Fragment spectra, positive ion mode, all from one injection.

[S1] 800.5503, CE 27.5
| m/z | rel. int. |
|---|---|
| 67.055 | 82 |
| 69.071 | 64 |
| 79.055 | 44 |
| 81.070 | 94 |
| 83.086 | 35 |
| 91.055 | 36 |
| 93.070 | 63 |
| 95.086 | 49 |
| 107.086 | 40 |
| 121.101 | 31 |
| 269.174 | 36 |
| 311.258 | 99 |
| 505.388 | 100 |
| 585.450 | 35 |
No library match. No formula scored well. By mass alone: 121.101 C9H13+, 107.086 C8H11+, 95.086 C7H11+, 93.070 C7H9+, 91.055 C7H7+, 83.086 C6H11+, 81.070 C6H9+, 79.055 C6H7+. Commonly read as 91.055 (benzyl or tropylium), though other structures fit.

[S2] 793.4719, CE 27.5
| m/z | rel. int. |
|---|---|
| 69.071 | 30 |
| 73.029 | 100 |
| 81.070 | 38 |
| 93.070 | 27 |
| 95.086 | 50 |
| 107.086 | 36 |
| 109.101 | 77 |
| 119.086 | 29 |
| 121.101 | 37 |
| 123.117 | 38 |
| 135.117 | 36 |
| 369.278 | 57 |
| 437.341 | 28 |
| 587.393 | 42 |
Likely formula C43H68O13 ([M+H]+, ion C43H69O13+).
Peaks: m/z 587.393 C35H55O7+; m/z 437.341 C30H45O2+; m/z 369.278 C25H37O2+; m/z 135.117 C10H15+; m/z 123.117 C9H15+; m/z 121.101 C9H13+; m/z 119.086 C9H11+; m/z 109.101 C8H13+; m/z 107.086 C8H11+; m/z 95.086 C7H11+; m/z 93.070 C7H9+; m/z 81.070 C6H9+; m/z 73.029 C3H5O2+; m/z 69.071 C5H9+

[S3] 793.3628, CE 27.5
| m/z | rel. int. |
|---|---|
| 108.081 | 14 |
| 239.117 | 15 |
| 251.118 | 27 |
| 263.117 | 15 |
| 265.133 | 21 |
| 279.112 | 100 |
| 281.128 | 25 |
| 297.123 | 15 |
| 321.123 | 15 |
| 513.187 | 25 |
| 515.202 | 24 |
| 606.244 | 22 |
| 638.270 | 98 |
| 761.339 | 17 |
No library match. No formula scored well. Precursor loses CH4O to 761.339. By mass alone: 108.081 C7H10N+.

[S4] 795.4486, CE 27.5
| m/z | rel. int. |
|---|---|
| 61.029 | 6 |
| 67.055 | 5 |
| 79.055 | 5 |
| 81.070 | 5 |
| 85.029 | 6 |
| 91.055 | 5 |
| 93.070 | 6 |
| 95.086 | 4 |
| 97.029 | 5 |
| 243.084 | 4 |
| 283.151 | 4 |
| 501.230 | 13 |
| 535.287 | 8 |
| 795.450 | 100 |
Ion formula probably C40H68NaO14+.
Peaks: m/z 795.450 C40H68NaO14+ precursor; m/z 535.287 C27H44NaO9+; m/z 501.230 C22H38NaO11+; m/z 283.151 C13H24NaO5+; m/z 243.084 C9H16NaO6+; m/z 97.029 C5H5O2+; m/z 95.086 C7H11+; m/z 93.070 C7H9+; m/z 91.055 C7H7+; m/z 85.029 C4H5O2+; m/z 81.070 C6H9+; m/z 79.055 C6H7+; m/z 67.055 C5H7+; m/z 61.029 C2H5O2+

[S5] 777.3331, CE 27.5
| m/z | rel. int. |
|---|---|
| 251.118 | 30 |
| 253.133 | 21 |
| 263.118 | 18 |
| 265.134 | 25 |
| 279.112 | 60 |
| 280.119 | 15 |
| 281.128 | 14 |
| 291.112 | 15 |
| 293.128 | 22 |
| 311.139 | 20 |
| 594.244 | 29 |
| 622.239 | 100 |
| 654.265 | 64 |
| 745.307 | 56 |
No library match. No formula scored well.

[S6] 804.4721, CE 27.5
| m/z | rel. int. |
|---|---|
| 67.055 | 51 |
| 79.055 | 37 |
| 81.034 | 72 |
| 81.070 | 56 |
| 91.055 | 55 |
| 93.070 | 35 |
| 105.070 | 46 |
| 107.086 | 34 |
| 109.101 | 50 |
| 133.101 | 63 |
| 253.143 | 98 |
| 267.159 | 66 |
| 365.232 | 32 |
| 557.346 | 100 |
Likely formula C40H66O15 ([M+NH4]+, ion C40H70NO15+).
Peaks: m/z 365.232 C21H33O5+; m/z 267.159 C15H23O4+; m/z 253.143 C14H21O4+; m/z 133.101 C10H13+; m/z 109.101 C8H13+; m/z 107.086 C8H11+; m/z 105.070 C8H9+; m/z 93.070 C7H9+; m/z 91.055 C7H7+; m/z 81.070 C6H9+; m/z 81.034 C5H5O+; m/z 79.055 C6H7+; m/z 67.055 C5H7+

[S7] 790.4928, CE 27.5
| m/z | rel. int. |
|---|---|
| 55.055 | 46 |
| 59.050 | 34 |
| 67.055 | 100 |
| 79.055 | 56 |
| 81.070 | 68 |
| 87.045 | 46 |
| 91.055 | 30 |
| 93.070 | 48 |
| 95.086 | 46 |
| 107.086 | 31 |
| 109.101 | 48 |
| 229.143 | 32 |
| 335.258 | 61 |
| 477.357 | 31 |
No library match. No formula scored well. By mass alone: 109.101 C8H13+, 107.086 C8H11+, 95.086 C7H11+, 93.070 C7H9+, 91.055 C7H7+, 87.045 C4H7O2+, 81.070 C6H9+, 79.055 C6H7+. Commonly read as 91.055 (benzyl or tropylium), though other structures fit.

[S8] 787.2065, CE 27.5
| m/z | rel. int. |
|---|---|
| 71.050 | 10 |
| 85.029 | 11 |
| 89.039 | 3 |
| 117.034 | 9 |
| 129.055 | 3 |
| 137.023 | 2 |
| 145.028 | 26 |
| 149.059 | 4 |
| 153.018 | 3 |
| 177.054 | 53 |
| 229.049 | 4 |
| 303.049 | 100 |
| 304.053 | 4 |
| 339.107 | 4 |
[M+H]+ of C37H38O19; a weak lead is COc1cc(C=CC(=O)OC2C(Oc3c(-c4ccc(O)c(O)c4)oc4cc(O)cc(O)c4c3=O)OC(COC3OC(C)C(O)C(O)C3O)C(O)C2O)ccc1O or something close to it.
Peaks: m/z 303.049 C15H11O7+; m/z 177.054 C10H9O3+; m/z 145.028 C9H5O2+; m/z 117.034 C8H5O+; m/z 85.029 C4H5O2+; m/z 71.050 C4H7O+

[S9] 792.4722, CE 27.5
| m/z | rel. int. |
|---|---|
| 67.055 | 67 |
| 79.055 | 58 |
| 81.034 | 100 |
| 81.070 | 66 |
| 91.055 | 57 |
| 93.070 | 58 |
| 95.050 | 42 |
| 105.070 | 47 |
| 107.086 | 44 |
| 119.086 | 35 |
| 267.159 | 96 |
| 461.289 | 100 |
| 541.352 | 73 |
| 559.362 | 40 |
Likely formula C39H66O15 ([M+NH4]+, ion C39H70NO15+).
Peaks: m/z 267.159 C15H23O4+; m/z 119.086 C9H11+; m/z 107.086 C8H11+; m/z 105.070 C8H9+; m/z 95.050 C6H7O+; m/z 93.070 C7H9+; m/z 91.055 C7H7+; m/z 81.070 C6H9+; m/z 81.034 C5H5O+; m/z 79.055 C6H7+; m/z 67.055 C5H7+

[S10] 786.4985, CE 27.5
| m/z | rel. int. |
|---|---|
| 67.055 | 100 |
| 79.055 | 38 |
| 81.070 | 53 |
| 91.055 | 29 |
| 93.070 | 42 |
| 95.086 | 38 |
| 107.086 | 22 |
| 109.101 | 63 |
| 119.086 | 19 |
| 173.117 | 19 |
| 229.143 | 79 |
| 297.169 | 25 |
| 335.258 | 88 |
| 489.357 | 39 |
Ion formula probably C41H72NO13+.
Peaks: m/z 489.357 C30H49O5+; m/z 335.258 C21H35O3+; m/z 297.169 C16H25O5+; m/z 229.143 C12H21O4+; m/z 173.117 C9H17O3+; m/z 119.086 C9H11+; m/z 109.101 C8H13+; m/z 107.086 C8H11+; m/z 95.086 C7H11+; m/z 93.070 C7H9+; m/z 91.055 C7H7+; m/z 81.070 C6H9+; m/z 79.055 C6H7+; m/z 67.055 C5H7+

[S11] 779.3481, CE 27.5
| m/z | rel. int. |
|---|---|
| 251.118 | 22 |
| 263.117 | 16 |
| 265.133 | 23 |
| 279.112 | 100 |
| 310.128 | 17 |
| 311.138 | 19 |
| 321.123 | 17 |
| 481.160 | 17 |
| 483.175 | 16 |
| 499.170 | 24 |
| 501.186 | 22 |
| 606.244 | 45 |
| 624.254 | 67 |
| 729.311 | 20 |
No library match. No formula scored well.

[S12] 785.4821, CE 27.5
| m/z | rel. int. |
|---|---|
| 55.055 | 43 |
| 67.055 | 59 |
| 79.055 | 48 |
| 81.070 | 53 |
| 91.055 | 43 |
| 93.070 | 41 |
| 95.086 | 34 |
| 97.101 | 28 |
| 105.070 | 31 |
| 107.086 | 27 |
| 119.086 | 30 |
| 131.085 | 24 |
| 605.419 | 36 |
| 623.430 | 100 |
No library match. No formula scored well. Precursor loses C6H10O5 to 623.430. By mass alone: 131.085 C10H11+, 119.086 C9H11+, 107.086 C8H11+, 105.070 C8H9+, 97.101 C7H13+, 95.086 C7H11+, 93.070 C7H9+, 91.055 C7H7+, 81.070 C6H9+, 79.055 C6H7+. Commonly read as 91.055 (benzyl or tropylium), though other structures fit.

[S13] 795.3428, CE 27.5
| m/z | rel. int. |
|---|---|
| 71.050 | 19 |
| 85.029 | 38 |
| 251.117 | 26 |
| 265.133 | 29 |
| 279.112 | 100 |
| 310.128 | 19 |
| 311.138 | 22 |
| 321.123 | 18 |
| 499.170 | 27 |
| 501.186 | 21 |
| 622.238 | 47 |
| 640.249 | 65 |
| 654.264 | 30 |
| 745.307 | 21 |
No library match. No formula scored well. By mass alone: 85.029 C4H5O2+.

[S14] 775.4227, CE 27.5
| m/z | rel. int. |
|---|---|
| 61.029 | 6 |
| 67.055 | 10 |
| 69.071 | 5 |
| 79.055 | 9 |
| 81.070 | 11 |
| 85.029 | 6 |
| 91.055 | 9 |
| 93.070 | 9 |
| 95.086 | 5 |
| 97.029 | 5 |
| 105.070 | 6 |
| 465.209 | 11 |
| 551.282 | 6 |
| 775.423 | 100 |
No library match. No formula scored well. By mass alone: 105.070 C8H9+, 97.029 C5H5O2+, 95.086 C7H11+, 93.070 C7H9+, 91.055 C7H7+, 85.029 C4H5O2+, 81.070 C6H9+, 79.055 C6H7+. Commonly read as 91.055 (benzyl or tropylium), though other structures fit.

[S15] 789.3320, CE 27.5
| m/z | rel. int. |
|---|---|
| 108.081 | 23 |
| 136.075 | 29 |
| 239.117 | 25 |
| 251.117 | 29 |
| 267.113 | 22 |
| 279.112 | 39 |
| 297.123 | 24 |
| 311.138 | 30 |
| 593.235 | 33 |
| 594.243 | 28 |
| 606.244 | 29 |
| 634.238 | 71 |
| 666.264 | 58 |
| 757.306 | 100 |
Likely formula C41H48N4O12 ([M+H]+, ion C41H49N4O12+).
Peaks: m/z 606.244 C32H36N3O9+; m/z 594.243 C28H38N2O12+•; m/z 593.235 C28H37N2O12+; m/z 297.123 C17H17N2O3+; m/z 279.112 C17H15N2O2+; m/z 267.113 C16H15N2O2+; m/z 251.117 C16H15N2O+; m/z 239.117 C15H15N2O+; m/z 136.075 C8H10NO+; m/z 108.081 C7H10N+

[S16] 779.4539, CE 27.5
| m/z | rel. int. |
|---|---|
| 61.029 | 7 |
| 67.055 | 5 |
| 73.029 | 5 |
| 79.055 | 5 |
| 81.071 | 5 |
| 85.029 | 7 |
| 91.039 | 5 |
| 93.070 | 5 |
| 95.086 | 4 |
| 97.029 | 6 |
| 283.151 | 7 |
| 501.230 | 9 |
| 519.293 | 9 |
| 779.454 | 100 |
Likely formula C40H68O13 ([M+Na]+, ion C40H68NaO13+).
Peaks: m/z 779.454 C40H68NaO13+ precursor; m/z 519.293 C27H44NaO8+; m/z 501.230 C22H38NaO11+; m/z 283.151 C13H24NaO5+; m/z 97.029 C5H5O2+; m/z 95.086 C7H11+; m/z 93.070 C7H9+; m/z 91.039 C3H7O3+; m/z 85.029 C4H5O2+; m/z 81.071 C6H9+; m/z 79.055 C6H7+; m/z 73.029 C3H5O2+; m/z 67.055 C5H7+; m/z 61.029 C2H5O2+

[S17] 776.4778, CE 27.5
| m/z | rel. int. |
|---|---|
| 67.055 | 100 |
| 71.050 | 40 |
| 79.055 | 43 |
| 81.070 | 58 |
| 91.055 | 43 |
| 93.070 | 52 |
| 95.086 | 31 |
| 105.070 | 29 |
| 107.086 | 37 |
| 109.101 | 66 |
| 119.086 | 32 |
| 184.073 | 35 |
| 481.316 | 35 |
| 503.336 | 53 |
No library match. No formula scored well. By mass alone: 119.086 C9H11+, 109.101 C8H13+, 107.086 C8H11+, 105.070 C8H9+, 95.086 C7H11+, 93.070 C7H9+, 91.055 C7H7+, 81.070 C6H9+, 79.055 C6H7+. Commonly read as 91.055 (benzyl or tropylium), though other structures fit.

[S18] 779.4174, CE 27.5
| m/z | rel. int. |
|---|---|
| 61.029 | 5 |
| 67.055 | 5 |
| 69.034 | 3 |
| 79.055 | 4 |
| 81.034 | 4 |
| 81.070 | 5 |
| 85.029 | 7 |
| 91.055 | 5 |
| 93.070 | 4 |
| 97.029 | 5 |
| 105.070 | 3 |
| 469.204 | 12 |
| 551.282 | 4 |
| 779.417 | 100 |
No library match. No formula scored well. By mass alone: 105.070 C8H9+, 97.029 C5H5O2+, 93.070 C7H9+, 91.055 C7H7+, 85.029 C4H5O2+, 81.070 C6H9+, 81.034 C5H5O+, 79.055 C6H7+. Commonly read as 91.055 (benzyl or tropylium), though other structures fit.

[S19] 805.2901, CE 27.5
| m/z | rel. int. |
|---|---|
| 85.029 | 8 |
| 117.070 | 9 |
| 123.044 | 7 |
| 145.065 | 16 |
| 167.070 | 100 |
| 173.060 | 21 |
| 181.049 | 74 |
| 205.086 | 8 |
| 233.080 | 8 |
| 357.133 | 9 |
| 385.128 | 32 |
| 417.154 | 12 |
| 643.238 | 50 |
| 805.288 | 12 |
Likely formula C39H48O18 ([M+H]+, ion C39H49O18+).
Peaks: m/z 805.288 C39H49O18+ precursor; m/z 643.238 C33H39O13+; m/z 417.154 C22H25O8+; m/z 385.128 C21H21O7+; m/z 357.133 C20H21O6+; m/z 233.080 C13H13O4+; m/z 205.086 C12H13O3+; m/z 181.049 C9H9O4+; m/z 173.060 C11H9O2+; m/z 167.070 C9H11O3+; m/z 145.065 C10H9O+; m/z 123.044 C7H7O2+; m/z 117.070 C9H9+; m/z 85.029 C4H5O2+

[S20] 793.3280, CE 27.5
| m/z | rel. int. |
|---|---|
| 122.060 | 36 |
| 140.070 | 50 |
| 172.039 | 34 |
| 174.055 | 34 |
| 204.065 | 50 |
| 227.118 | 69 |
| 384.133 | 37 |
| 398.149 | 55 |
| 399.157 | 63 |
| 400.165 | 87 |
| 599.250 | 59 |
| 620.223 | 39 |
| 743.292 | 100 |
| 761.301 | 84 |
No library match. No formula scored well. By mass alone: 140.070 C7H10NO2+, 122.060 C7H8NO+.

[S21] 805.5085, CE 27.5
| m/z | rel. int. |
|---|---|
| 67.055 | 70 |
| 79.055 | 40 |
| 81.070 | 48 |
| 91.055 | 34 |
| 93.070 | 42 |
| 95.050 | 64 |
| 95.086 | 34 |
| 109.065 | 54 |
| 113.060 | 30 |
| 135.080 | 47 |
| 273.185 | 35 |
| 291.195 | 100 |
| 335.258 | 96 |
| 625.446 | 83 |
Ion formula probably C45H73O12+.
Peaks: m/z 625.446 C39H61O6+; m/z 335.258 C21H35O3+; m/z 291.195 C18H27O3+; m/z 273.185 C18H25O2+; m/z 135.080 C9H11O+; m/z 113.060 C6H9O2+; m/z 109.065 C7H9O+; m/z 95.086 C7H11+; m/z 95.050 C6H7O+; m/z 93.070 C7H9+; m/z 91.055 C7H7+; m/z 81.070 C6H9+; m/z 79.055 C6H7+; m/z 67.055 C5H7+

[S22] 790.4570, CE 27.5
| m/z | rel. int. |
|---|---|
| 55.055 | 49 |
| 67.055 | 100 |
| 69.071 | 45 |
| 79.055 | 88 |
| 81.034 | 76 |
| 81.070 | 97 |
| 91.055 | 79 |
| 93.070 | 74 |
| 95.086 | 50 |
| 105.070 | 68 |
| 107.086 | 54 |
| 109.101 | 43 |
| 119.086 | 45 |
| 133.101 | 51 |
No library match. No formula scored well. By mass alone: 133.101 C10H13+, 119.086 C9H11+, 109.101 C8H13+, 107.086 C8H11+, 105.070 C8H9+, 95.086 C7H11+, 93.070 C7H9+, 91.055 C7H7+, 81.070 C6H9+, 81.034 C5H5O+, 79.055 C6H7+. Commonly read as 91.055 (benzyl or tropylium), though other structures fit.

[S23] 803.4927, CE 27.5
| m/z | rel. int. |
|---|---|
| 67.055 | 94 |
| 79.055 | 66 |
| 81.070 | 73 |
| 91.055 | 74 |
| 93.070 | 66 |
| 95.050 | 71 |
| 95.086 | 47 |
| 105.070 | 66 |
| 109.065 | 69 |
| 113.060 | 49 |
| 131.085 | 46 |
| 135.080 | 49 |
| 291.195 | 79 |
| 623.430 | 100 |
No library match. No formula scored well. Precursor loses C6H12O6 to 623.430. By mass alone: 135.080 C9H11O+, 131.085 C10H11+, 113.060 C6H9O2+, 109.065 C7H9O+, 105.070 C8H9+, 95.086 C7H11+, 95.050 C6H7O+, 93.070 C7H9+, 91.055 C7H7+, 81.070 C6H9+, 79.055 C6H7+. Commonly read as 91.055 (benzyl or tropylium), though other structures fit.

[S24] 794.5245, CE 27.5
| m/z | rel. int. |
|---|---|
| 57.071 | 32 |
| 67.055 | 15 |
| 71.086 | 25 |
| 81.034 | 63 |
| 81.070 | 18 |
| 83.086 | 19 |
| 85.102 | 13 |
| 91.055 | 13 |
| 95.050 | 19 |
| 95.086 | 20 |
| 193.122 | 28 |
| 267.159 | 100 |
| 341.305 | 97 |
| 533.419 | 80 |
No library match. No formula scored well. By mass alone: 95.086 C7H11+, 95.050 C6H7O+, 91.055 C7H7+, 85.102 C6H13+, 83.086 C6H11+, 81.070 C6H9+, 81.034 C5H5O+.

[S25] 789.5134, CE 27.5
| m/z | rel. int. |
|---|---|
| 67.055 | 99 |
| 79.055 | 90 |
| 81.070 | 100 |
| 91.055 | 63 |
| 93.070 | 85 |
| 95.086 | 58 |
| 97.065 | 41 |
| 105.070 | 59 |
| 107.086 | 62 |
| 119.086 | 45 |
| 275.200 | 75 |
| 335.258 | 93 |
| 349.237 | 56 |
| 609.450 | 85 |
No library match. No formula scored well. Precursor loses C6H12O6 to 609.450. By mass alone: 119.086 C9H11+, 107.086 C8H11+, 105.070 C8H9+, 97.065 C6H9O+, 95.086 C7H11+, 93.070 C7H9+, 91.055 C7H7+, 81.070 C6H9+, 79.055 C6H7+. Commonly read as 91.055 (benzyl or tropylium), though other structures fit.

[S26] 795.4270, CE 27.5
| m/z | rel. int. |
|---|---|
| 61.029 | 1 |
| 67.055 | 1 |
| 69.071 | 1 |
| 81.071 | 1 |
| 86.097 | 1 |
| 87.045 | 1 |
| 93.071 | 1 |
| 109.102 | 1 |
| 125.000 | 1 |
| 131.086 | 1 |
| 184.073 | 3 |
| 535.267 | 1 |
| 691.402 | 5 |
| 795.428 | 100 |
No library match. No formula scored well. By mass alone: 131.086 C10H11+, 87.045 C4H7O2+, 86.097 C5H12N+, 81.071 C6H9+.

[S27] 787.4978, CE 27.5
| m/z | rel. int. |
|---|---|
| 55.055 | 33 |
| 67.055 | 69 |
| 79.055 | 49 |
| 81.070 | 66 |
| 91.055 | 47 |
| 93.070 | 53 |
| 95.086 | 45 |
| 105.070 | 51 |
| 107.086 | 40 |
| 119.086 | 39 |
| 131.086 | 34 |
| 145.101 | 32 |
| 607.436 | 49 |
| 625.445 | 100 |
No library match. No formula scored well. Precursor loses C6H10O5 to 625.445, C6H12O6 to 607.436. By mass alone: 145.101 C11H13+, 131.086 C10H11+, 119.086 C9H11+, 107.086 C8H11+, 105.070 C8H9+, 95.086 C7H11+, 93.070 C7H9+, 91.055 C7H7+, 81.070 C6H9+, 79.055 C6H7+. Commonly read as 91.055 (benzyl or tropylium), though other structures fit.

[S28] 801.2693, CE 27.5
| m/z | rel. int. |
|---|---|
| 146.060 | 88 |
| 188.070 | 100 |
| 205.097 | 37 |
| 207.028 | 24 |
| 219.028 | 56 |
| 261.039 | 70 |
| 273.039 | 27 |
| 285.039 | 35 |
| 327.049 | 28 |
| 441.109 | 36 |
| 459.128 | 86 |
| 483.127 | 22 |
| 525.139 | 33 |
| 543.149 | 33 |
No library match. No formula scored well. By mass alone: 146.060 C9H8NO+.

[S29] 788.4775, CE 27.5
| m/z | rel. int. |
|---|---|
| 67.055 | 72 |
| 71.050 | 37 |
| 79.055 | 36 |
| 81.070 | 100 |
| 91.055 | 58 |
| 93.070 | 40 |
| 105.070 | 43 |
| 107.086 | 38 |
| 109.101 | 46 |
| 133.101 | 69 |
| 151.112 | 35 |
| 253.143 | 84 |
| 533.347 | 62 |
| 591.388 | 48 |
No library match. No formula scored well. By mass alone: 151.112 C10H15O+, 133.101 C10H13+, 109.101 C8H13+, 107.086 C8H11+, 105.070 C8H9+, 93.070 C7H9+, 91.055 C7H7+, 81.070 C6H9+, 79.055 C6H7+. Commonly read as 91.055 (benzyl or tropylium), though other structures fit.

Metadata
Organism listed for the study: Ziziphus jujuba
Acquired on: Q Exactive
Title: Reference metabolome of Ziziphus jujuba, several tissues, redundant spectra removed
